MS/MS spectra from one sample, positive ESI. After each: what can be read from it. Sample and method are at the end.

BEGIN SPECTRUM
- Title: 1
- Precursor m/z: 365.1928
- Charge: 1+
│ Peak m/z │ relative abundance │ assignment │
│ 83.050 │ 0.15 │ C5H7O+ │
│ 111.046 │ 0.17 │  │
│ 112.052 │ 0.34 │  │
│ 113.061 │ 0.13 │ C6H9O2+ │
│ 115.039 │ 0.42 │ C5H7O3+ │
│ 123.117 │ 0.14 │  │
│ 133.051 │ 0.13 │  │
│ 135.081 │ 0.11 │ C9H11O+ │
│ 150.104 │ 0.13 │ C10H14O+• │
│ 151.112 │ 0.45 │ C10H15O+ │
│ 167.109 │ 0.14 │  │
│ 195.042 │ 0.12 │  │
│ 198.112 │ 1.00 │  │
│ 199.116 │ 0.15 │  │
END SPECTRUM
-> Best ion formula, uncertain: C18H30NaO6+. This scan alone may not settle the call. Retention time: 222 s.

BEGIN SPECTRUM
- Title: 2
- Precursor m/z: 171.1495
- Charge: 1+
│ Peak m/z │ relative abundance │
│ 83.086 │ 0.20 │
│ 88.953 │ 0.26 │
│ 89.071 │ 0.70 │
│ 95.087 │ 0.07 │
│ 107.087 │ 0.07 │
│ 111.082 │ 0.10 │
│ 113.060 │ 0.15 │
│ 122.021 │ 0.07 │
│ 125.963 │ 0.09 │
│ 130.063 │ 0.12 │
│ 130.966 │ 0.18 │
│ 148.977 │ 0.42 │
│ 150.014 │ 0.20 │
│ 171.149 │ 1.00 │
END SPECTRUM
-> Ion C9H19N2O+, likely [M+H]+ of C9H18N2O; structure open. Retention time: 217 s.

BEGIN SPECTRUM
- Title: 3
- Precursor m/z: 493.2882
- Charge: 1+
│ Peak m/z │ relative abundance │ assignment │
│ 84.081 │ 0.07 │ C5H10N+ │
│ 128.109 │ 0.03 │  │
│ 133.065 │ 0.04 │ C9H9O+ │
│ 184.147 │ 0.04 │  │
│ 184.170 │ 1.00 │ C11H22NO+ │
│ 185.173 │ 0.14 │  │
│ 493.288 │ 0.18 │ C24H42N2NaO7+ (precursor) │
END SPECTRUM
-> Best ion formula, uncertain: C24H42N2NaO7+. This scan alone may not settle the call. Retention time: 223 s.

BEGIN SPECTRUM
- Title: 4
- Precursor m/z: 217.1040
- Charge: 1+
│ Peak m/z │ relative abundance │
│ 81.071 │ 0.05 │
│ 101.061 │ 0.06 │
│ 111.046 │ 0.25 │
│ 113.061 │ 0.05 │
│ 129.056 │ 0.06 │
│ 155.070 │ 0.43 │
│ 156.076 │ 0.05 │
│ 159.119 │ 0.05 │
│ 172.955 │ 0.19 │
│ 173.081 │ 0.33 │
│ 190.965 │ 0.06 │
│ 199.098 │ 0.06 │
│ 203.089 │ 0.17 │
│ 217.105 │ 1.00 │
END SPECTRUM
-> No formula scored well. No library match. Retention time: 230 s.

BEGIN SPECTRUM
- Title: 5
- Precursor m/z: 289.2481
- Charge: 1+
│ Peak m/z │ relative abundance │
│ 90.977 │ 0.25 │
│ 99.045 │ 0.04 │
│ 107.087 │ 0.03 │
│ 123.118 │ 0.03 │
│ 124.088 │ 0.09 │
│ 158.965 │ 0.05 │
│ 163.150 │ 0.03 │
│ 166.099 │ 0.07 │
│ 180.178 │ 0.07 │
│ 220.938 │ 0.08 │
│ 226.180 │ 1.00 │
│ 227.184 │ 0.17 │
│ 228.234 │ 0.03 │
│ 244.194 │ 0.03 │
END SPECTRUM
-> Tentative formulas, best first: C15H33N2O3+ 0.10. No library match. Retention time: 226 s.

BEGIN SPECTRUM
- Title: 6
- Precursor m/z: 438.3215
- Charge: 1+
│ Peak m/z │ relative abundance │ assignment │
│ 84.081 │ 0.02 │  │
│ 85.065 │ 0.02 │  │
│ 102.092 │ 0.01 │  │
│ 109.101 │ 0.01 │  │
│ 123.117 │ 0.02 │  │
│ 195.138 │ 0.08 │ C12H19O2+ │
│ 196.141 │ 0.01 │  │
│ 281.174 │ 0.02 │  │
│ 298.201 │ 0.33 │ C16H28NO4+ │
│ 299.204 │ 0.08 │  │
│ 338.232 │ 0.77 │ C19H32NO4+ │
│ 339.236 │ 0.21 │  │
│ 340.240 │ 0.02 │  │
│ 438.321 │ 1.00 │ C25H44NO5+ (precursor) │
END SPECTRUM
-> Best ion formula, uncertain: C25H44NO5+. Another ion of the same compound would help confirm this. Retention time: 225 s.

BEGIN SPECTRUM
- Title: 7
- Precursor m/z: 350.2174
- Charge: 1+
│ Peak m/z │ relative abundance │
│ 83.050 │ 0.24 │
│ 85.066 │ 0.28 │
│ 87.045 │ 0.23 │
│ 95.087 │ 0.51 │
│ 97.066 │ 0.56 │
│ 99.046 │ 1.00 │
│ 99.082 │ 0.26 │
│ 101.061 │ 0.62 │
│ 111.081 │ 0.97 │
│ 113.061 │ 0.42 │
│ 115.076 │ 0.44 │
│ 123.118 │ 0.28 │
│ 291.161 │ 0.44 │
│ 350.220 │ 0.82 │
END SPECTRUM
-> Best ion formula, uncertain: C16H32NO7+. This spectrum alone may not be enough to confirm it. Retention time: 221 s.

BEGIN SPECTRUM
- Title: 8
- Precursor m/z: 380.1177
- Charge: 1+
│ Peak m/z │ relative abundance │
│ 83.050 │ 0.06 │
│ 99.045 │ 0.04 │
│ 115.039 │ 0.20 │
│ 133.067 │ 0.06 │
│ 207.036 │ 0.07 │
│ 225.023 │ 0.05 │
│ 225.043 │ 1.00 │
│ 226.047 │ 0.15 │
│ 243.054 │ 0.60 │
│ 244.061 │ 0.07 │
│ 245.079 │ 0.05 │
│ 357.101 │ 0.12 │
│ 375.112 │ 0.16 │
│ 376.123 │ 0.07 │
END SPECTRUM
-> Reads as siloxane background ion. Retention time: 223 s.

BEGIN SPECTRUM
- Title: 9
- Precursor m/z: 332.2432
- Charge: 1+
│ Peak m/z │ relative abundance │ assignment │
│ 81.071 │ 0.05 │ C6H9+ │
│ 95.087 │ 0.17 │  │
│ 97.066 │ 0.16 │  │
│ 99.082 │ 0.07 │  │
│ 101.061 │ 0.07 │  │
│ 107.087 │ 0.07 │  │
│ 111.082 │ 0.06 │  │
│ 113.060 │ 0.73 │ C6H9O2+ │
│ 123.117 │ 0.29 │  │
│ 137.062 │ 0.06 │  │
│ 149.060 │ 1.00 │ C9H9O2+ │
│ 151.114 │ 0.18 │  │
│ 169.124 │ 0.12 │  │
│ 245.073 │ 0.06 │  │
END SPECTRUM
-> Best ion formula, uncertain: C17H34NO5+. Retention time: 230 s.

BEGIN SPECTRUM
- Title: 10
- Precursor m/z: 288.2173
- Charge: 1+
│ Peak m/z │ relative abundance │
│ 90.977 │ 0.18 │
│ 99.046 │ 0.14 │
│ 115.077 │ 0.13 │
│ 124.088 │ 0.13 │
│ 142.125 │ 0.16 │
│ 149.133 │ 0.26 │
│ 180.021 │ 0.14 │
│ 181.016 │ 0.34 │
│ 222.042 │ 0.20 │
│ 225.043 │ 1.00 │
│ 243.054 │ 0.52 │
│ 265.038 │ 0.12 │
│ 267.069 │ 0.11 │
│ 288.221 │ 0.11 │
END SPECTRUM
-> Best ion formula, uncertain: C15H30NO4+. This scan alone may not settle the call. Some main peaks are unassigned, so the spectrum may be mixed. Retention time: 221 s.

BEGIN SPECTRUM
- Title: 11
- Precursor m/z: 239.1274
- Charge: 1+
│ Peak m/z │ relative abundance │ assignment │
│ 89.060 │ 0.17 │ C4H9O2+ │
│ 95.051 │ 0.05 │  │
│ 95.087 │ 0.04 │  │
│ 97.066 │ 0.04 │  │
│ 105.034 │ 1.00 │ C7H5O+ │
│ 106.037 │ 0.08 │  │
│ 107.087 │ 0.04 │  │
│ 109.103 │ 0.04 │  │
│ 121.103 │ 0.05 │  │
│ 123.082 │ 0.06 │  │
│ 133.087 │ 0.06 │  │
│ 163.075 │ 0.95 │ C10H11O2+ │
│ 164.079 │ 0.13 │  │
│ 195.122 │ 0.09 │  │
END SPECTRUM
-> Ion C13H19O4+, likely [M+H]+ of C13H18O4; structure open. This scan alone may not settle the call. Retention time: 230 s.
Ranked candidates for C13H18O4 [M+H]+: 0.15 1-(2-hydroxypropoxy)propan-2-yl benzoate, CC(O)COCC(C)OC(=O)c1ccccc1; 0.85 none of these

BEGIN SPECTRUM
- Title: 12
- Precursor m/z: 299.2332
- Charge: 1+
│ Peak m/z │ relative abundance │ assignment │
│ 81.071 │ 0.29 │ C6H9+ │
│ 86.061 │ 0.62 │ C4H8NO+ │
│ 89.061 │ 0.12 │  │
│ 95.087 │ 0.12 │  │
│ 97.065 │ 0.16 │ C6H9O+ │
│ 99.046 │ 0.12 │  │
│ 102.093 │ 0.12 │  │
│ 109.103 │ 0.15 │  │
│ 112.077 │ 0.11 │  │
│ 123.081 │ 0.17 │ C8H11O+ │
│ 123.117 │ 1.00 │  │
│ 137.096 │ 0.18 │ C9H13O+ │
│ 168.141 │ 0.33 │  │
│ 193.142 │ 0.12 │  │
END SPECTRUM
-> Best ion formula, uncertain: C16H31N2O3+. Another ion of the same compound would help confirm this. Retention time: 218 s.

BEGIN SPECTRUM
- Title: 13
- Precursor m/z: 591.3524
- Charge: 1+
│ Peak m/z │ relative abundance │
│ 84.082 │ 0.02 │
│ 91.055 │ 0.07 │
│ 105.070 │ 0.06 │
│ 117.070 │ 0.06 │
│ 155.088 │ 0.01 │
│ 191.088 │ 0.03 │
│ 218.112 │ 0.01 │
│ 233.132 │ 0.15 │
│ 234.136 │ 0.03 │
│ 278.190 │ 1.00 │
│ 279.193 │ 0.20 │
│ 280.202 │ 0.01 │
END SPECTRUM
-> Small ions: 117.070 C9H9+, 105.070 C8H9+, 91.055 C7H7+. No formula scored well. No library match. Retention time: 229 s.

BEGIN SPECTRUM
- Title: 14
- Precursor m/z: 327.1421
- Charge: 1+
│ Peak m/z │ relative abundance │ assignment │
│ 89.061 │ 0.07 │ C4H9O2+ │
│ 98.985 │ 0.14 │  │
│ 99.045 │ 0.05 │  │
│ 121.063 │ 1.00 │ C6H10NaO+ │
│ 123.042 │ 0.62 │ C5H8NaO2+ │
│ 133.066 │ 0.09 │  │
│ 137.057 │ 0.46 │ C6H10NaO2+ │
│ 163.041 │ 0.21 │  │
│ 164.081 │ 0.29 │  │
│ 179.018 │ 0.05 │ C3H8NaO7+ │
│ 197.078 │ 0.57 │ C8H14NaO4+ │
│ 264.036 │ 0.18 │  │
│ 282.022 │ 0.05 │  │
│ 327.146 │ 0.26 │  │
END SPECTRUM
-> Best ion formula, uncertain: C14H24NaO7+. This spectrum alone may not be enough to confirm it. Retention time: 223 s.

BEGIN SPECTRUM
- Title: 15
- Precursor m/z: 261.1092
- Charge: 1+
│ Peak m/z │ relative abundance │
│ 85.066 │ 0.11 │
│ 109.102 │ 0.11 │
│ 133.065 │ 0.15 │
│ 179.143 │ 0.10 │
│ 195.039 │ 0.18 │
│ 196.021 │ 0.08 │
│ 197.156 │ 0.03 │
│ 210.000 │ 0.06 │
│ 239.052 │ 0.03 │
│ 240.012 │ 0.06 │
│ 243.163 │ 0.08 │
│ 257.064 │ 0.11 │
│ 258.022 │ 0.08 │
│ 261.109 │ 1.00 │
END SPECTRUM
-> Best ion formula, uncertain: C13H18NaO4+. This scan alone may not settle the call. Retention time: 222 s.

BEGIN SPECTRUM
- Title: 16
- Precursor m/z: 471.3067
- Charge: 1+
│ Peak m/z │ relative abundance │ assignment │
│ 81.070 │ 0.08 │ C6H9+ │
│ 84.045 │ 0.08 │ C4H6NO+ │
│ 123.117 │ 0.23 │  │
│ 145.049 │ 0.08 │ C6H9O4+ │
│ 162.076 │ 0.13 │ C6H12NO4+ │
│ 184.170 │ 0.06 │ C11H22NO+ │
│ 202.107 │ 0.39 │ C9H16NO4+ │
│ 302.196 │ 0.05 │ C15H28NO5+ │
│ 324.216 │ 0.23 │ C18H30NO4+ │
│ 325.220 │ 0.05 │  │
│ 331.186 │ 0.14 │ C15H27N2O6+ │
│ 371.217 │ 0.55 │ C18H31N2O6+ │
│ 372.221 │ 0.14 │  │
│ 471.306 │ 1.00 │ C24H43N2O7+ (precursor) │
END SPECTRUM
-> Best ion formula, uncertain: C24H43N2O7+. Retention time: 223 s.

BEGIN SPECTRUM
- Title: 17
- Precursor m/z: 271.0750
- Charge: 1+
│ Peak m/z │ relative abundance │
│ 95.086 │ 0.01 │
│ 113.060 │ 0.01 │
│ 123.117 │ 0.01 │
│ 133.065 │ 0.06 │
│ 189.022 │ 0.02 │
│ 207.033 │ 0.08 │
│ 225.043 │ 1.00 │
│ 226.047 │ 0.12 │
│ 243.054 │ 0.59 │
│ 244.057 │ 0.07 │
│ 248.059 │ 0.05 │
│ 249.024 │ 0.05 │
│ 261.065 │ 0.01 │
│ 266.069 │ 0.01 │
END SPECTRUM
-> Reads as siloxane background ion. Retention time: 223 s.

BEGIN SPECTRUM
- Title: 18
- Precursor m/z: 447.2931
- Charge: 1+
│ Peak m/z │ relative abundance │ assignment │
│ 79.055 │ 0.01 │ C6H7+ │
│ 93.071 │ 0.01 │ C7H9+ │
│ 97.066 │ 0.02 │ C6H9O+ │
│ 99.045 │ 0.02 │ C5H7O2+ │
│ 111.081 │ 0.02 │ C7H11O+ │
│ 123.082 │ 0.01 │  │
│ 133.066 │ 0.01 │ C9H9O+ │
│ 137.098 │ 0.01 │  │
│ 149.060 │ 0.14 │ C9H9O2+ │
│ 151.113 │ 0.01 │  │
│ 202.109 │ 0.01 │  │
│ 342.307 │ 0.01 │  │
│ 347.275 │ 0.01 │  │
│ 447.292 │ 1.00 │ C21H44NaO8+ (precursor) │
END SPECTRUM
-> Ion C21H44NaO8+, likely [M+Na]+ of C21H44O8; structure open. Another ion of the same compound would help confirm this. Retention time: 217 s.

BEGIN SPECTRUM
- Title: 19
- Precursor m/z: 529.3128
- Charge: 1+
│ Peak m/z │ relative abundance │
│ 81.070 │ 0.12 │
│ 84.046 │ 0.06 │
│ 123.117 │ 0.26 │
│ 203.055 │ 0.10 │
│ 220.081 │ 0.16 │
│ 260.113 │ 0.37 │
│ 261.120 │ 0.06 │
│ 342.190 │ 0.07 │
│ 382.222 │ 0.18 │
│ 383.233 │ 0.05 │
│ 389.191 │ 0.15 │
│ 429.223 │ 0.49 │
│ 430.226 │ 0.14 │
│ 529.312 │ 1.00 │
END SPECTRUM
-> Small ions: 81.070 C6H9+. Tentative formulas, best first: C26H45N2O9+ 0.13. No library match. Retention time: 231 s.

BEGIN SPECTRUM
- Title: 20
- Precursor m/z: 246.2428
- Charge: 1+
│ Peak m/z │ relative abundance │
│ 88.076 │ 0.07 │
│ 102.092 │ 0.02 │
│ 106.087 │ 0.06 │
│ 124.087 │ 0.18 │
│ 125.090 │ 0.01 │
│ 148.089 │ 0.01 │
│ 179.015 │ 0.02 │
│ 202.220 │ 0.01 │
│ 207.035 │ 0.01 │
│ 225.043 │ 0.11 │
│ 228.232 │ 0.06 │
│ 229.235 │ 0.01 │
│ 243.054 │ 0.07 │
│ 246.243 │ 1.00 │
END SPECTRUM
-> The ion is C14H32NO2+. This scan alone may not settle the call. Retention time: 222 s.

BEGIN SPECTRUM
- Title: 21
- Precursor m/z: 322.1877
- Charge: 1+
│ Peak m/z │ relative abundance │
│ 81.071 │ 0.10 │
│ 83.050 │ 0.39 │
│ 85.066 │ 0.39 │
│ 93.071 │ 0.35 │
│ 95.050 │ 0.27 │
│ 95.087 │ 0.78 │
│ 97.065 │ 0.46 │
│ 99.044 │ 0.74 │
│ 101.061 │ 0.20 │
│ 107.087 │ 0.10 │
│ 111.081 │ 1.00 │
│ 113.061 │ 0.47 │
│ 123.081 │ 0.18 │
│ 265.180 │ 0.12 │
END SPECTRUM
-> Small ions: 111.081 C7H11O+, 99.044 C5H7O2+, 97.065 C6H9O+, 83.050 C5H7O+. No formula scored well. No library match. Retention time: 223 s.

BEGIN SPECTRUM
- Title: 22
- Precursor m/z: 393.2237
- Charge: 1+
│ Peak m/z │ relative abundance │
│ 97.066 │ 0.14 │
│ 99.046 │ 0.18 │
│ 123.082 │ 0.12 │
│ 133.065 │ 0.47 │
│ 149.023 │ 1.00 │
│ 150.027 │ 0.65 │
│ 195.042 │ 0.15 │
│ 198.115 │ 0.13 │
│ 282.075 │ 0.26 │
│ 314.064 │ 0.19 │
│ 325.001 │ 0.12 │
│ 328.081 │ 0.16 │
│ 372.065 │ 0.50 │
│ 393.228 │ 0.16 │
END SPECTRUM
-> Best ion formula, uncertain: C20H34NaO6+. This scan alone may not settle the call. Retention time: 222 s.

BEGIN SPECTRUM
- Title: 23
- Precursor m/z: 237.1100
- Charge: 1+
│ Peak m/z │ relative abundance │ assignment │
│ 87.046 │ 0.06 │  │
│ 89.060 │ 0.10 │ C4H9O2+ │
│ 105.034 │ 1.00 │ C7H5O+ │
│ 107.087 │ 0.07 │  │
│ 109.102 │ 0.04 │ C8H13+ │
│ 123.045 │ 0.03 │  │
│ 123.081 │ 0.11 │ C8H11O+ │
│ 133.087 │ 0.05 │ C6H13O3+ │
│ 133.102 │ 0.03 │  │
│ 137.097 │ 0.03 │  │
│ 163.075 │ 0.94 │ C10H11O2+ │
│ 179.109 │ 0.06 │  │
│ 213.925 │ 0.03 │  │
│ 237.109 │ 0.70 │ C11H18NaO4+ (precursor) │
END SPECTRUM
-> Ion C11H18NaO4+, likely [M+Na]+ of C11H18O4; structure open. Another ion of the same compound would help confirm this. Retention time: 224 s.

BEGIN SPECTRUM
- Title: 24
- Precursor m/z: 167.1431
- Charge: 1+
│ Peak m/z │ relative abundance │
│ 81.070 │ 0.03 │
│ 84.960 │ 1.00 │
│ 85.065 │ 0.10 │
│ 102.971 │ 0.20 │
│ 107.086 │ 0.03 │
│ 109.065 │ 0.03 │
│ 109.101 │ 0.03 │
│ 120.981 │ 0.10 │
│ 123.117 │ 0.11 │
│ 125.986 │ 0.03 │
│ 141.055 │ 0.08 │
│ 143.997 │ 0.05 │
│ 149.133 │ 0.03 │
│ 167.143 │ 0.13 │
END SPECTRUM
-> The ion is C11H19O+. Some main peaks are unassigned, so the spectrum may be mixed. Retention time: 219 s.

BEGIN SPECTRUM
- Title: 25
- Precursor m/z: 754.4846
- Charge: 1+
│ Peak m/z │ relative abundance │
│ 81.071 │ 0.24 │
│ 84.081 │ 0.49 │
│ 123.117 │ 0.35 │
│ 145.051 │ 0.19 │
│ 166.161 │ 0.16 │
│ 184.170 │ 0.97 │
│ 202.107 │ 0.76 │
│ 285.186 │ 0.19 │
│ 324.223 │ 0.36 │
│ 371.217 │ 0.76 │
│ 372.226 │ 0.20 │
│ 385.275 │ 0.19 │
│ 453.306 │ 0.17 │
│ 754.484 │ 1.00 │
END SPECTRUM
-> Small ions: 84.081 C5H10N+. Commonly read as 84.081 (lysine or pipecolate immonium), though other structures fit. No formula scored well. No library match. Retention time: 219 s.

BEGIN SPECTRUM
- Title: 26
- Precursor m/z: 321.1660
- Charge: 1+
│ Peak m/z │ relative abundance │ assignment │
│ 83.050 │ 0.89 │ C5H7O+ │
│ 86.061 │ 0.11 │ C4H8NO+ │
│ 100.053 │ 0.07 │  │
│ 107.086 │ 0.52 │ C8H11+ │
│ 115.039 │ 0.24 │ C5H7O3+ │
│ 125.096 │ 1.00 │ C8H13O+ │
│ 126.100 │ 0.12 │  │
│ 127.077 │ 0.12 │  │
│ 133.051 │ 0.06 │  │
│ 141.091 │ 0.71 │ C8H13O2+ │
│ 142.097 │ 0.06 │  │
│ 172.097 │ 0.10 │ C8H14NO3+ │
│ 300.148 │ 0.23 │  │
│ 318.159 │ 0.08 │  │
END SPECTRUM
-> Ion C13H25N2O7+, likely [M+NH4]+ of C13H21NO7; structure open. Another ion of the same compound would help confirm this. Retention time: 226 s.

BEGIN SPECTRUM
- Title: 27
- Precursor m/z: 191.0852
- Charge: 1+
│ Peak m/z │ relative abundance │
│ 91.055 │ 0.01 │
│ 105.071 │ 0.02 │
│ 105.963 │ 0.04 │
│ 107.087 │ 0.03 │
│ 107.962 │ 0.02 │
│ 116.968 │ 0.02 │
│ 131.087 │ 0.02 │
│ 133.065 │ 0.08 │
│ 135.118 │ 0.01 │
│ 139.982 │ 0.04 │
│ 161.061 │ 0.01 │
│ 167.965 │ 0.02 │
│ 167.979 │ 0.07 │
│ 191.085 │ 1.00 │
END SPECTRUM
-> Best ion formula, uncertain: C15H11+. May be an in-source fragment. Retention time: 228 s.

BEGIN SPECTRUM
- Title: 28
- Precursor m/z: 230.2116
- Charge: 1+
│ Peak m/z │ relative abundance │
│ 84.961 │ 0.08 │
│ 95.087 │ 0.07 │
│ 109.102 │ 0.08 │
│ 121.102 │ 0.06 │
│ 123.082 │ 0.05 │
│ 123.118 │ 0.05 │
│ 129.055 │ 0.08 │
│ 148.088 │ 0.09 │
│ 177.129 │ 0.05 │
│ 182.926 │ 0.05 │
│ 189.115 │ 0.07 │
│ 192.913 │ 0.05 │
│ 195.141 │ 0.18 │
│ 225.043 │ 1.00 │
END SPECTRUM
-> Best ion formula, uncertain: C13H28NO2+. Some main peaks are unassigned, so the spectrum may be mixed. Retention time: 220 s.

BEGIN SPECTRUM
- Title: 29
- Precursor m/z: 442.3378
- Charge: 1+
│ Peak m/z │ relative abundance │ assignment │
│ 81.071 │ 0.03 │  │
│ 99.081 │ 0.06 │ C6H11O+ │
│ 101.098 │ 0.04 │  │
│ 115.076 │ 0.12 │ C6H11O2+ │
│ 117.091 │ 1.00 │ C6H13O2+ │
│ 118.096 │ 0.08 │  │
│ 123.043 │ 0.03 │  │
│ 123.117 │ 0.05 │  │
│ 133.065 │ 0.06 │ C9H9O+ │
│ 175.133 │ 0.48 │ C9H19O3+ │
│ 176.139 │ 0.06 │  │
│ 233.175 │ 0.17 │ C12H25O4+ │
│ 425.311 │ 0.14 │ C21H45O8+ │
│ 426.323 │ 0.04 │  │
END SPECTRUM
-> [M+NH4]+ of C21H44O8, probably PPG (7), CC(O)COC(C)COC(C)COC(C)COC(C)COC(C)COC(C)CO. Retention time: 217 s.
Ranked candidates for C21H44O8 [M+NH4]+: 0.74 PPG (7), CC(O)COC(C)COC(C)COC(C)COC(C)COC(C)COC(C)CO; 0.04 CC(O)COCC(C)OCC(C)OCC(C)OCC(C)OCC(C)OCC(C)O; 0.22 none of these

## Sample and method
Listed for the study as a whole: Homo sapiens, environmental samples
MS platform: Orbitrap (Q-Exactive)
Preparation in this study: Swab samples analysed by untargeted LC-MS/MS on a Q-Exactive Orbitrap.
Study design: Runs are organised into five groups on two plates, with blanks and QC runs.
Material: swab
